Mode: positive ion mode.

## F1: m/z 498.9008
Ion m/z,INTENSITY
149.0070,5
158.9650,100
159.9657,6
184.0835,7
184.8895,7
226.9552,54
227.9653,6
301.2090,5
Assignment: Likely inorganic or metal-containing ion. tR 9.6 min.

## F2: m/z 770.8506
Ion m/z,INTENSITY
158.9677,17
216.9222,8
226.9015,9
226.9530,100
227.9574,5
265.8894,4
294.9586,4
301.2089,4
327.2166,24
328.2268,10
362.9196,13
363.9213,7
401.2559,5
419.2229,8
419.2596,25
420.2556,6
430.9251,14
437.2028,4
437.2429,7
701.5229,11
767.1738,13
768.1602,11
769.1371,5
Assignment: Likely salt cluster ion: C11H7O18F6Na10+. This scan alone may not settle the call. tR 9.6 min.

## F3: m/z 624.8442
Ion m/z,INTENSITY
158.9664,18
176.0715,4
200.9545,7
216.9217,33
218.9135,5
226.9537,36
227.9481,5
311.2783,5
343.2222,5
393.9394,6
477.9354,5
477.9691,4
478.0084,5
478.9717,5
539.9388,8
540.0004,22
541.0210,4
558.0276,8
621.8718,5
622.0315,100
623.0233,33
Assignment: Likely inorganic or metal-containing ion. This scan alone may not settle the call. tR 9.7 min.

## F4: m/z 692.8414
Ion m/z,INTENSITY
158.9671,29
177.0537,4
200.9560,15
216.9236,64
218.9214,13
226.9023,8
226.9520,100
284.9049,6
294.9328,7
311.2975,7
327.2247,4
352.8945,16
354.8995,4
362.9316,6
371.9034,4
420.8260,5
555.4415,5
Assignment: Likely inorganic or metal-containing ion. tR 9.7 min.

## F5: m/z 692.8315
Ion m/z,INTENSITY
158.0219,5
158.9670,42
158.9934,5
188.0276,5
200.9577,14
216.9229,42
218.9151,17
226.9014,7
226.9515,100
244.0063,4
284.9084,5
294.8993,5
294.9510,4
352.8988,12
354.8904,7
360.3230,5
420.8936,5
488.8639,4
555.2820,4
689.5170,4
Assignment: Likely inorganic or metal-containing ion. tR 9.8 min.

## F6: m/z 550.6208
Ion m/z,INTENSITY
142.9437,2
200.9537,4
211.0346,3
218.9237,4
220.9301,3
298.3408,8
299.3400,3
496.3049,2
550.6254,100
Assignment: Likely inorganic or metal-containing ion. This scan alone may not settle the call. tR 9.8 min.

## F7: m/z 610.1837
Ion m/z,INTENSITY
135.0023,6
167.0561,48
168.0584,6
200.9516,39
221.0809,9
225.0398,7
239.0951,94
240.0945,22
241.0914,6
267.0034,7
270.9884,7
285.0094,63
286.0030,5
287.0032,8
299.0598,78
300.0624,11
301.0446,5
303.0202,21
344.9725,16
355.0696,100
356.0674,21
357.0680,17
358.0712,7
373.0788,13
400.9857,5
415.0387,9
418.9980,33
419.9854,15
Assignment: Likely siloxane background ion. tR 9.8 min.

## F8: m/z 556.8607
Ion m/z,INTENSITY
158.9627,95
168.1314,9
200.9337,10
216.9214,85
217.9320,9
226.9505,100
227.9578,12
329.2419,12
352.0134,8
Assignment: Likely inorganic or metal-containing ion. tR 9.8 min.

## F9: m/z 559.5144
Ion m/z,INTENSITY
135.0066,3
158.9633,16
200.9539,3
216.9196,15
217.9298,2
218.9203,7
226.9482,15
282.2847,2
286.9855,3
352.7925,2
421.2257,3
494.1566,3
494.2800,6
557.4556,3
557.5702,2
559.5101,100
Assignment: Likely inorganic or metal-containing ion. tR 9.8 min.

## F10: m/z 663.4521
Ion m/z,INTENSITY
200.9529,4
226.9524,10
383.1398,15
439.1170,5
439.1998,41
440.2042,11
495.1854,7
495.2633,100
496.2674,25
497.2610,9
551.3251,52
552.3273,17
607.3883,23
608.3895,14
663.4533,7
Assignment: The ion is C42H64O4P+. This scan alone may not settle the call. tR 9.9 min.

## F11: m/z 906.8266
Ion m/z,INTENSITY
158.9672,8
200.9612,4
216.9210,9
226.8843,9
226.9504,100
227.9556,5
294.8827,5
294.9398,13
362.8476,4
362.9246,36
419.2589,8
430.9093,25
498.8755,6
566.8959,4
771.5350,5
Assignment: Likely salt cluster ion: C13H13O26Na14+. This scan alone may not settle the call. tR 10.0 min.

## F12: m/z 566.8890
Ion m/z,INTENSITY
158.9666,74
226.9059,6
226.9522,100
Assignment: Likely salt cluster ion: C8O8F12Na5+. tR 10.1 min.

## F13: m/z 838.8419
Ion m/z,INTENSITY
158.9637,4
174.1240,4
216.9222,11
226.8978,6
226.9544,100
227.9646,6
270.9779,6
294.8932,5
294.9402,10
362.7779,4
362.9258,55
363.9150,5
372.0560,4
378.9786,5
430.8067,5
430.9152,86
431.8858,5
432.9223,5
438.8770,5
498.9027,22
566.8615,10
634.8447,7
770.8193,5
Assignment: Likely salt cluster ion: C12H8O20F6Na11+. tR 10.1 min.

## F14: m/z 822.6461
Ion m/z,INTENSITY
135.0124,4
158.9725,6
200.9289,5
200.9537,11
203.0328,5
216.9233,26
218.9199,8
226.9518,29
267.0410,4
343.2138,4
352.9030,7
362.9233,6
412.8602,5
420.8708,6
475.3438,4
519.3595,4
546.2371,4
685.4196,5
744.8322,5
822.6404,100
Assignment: Best ion formula, uncertain: C46H89NNaO9+. This ion alone may not settle the call. tR 10.1 min.

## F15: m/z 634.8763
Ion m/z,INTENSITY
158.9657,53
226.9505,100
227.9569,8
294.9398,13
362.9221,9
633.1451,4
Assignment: Likely inorganic or metal-containing ion. tR 10.3 min.

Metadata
Source given for the study: animalia
MS platform: maXis
Preparation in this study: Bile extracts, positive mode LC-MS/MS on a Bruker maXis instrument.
Material: bile
Method: positive mode LC-MS/MS, maXis
Dataset: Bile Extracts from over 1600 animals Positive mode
Tags: Bile Acids, Animals, Bile Salts
